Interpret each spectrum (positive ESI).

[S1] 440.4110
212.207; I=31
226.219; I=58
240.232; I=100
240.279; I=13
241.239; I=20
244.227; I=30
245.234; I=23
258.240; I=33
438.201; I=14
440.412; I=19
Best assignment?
Tentative composition C27H54NO3+. This scan alone may not settle the call. Retention 8.9 min.

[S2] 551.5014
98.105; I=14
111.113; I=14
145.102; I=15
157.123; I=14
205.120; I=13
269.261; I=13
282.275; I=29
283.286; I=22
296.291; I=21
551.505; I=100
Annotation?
Low-mass fragments fit 157.123 C9H17O2+, 145.102 C11H13+. No formula scored well. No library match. Retention 9.4 min.

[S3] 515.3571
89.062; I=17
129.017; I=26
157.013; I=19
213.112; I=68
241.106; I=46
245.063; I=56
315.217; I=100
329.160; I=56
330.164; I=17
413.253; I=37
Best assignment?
[M+H]+ of C28H50O8, probably Butyryl trihexyl citrate, CCCCCCOC(=O)CC(CC(=O)OCCCCCC)(OC(=O)CCC)C(=O)OCCCCCC. (p = 0.82). Retention 8.7 min.
Peaks:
- 129.017 C5H5O4+
- 157.013 C6H5O5+
- 213.112 C11H17O4+
- 241.106 C12H17O5+
- 245.063 C10H13O7+
- 315.217 C17H31O5+
- 329.160 C16H25O7+
- 413.253 C22H37O7+
Ranked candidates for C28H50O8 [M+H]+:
- 0.82 Butyryl trihexyl citrate, CCCCCCOC(=O)CC(CC(=O)OCCCCCC)(OC(=O)CCC)C(=O)OCCCCCC
- 0.18 something else

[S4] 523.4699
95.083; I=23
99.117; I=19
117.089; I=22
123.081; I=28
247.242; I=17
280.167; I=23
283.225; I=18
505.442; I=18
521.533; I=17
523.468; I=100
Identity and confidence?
Low-mass fragments fit 123.081 C8H11O+, 99.117 C7H15+. No formula scored well. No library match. Retention 9.4 min.

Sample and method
Source: Homo sapiens
Acquired on: maXis
Preparation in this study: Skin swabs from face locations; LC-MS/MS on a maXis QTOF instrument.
Treatment: Colgate facial cleanser
Time: day 1, 8 hours after first use
Material: facial skin swab
Dataset: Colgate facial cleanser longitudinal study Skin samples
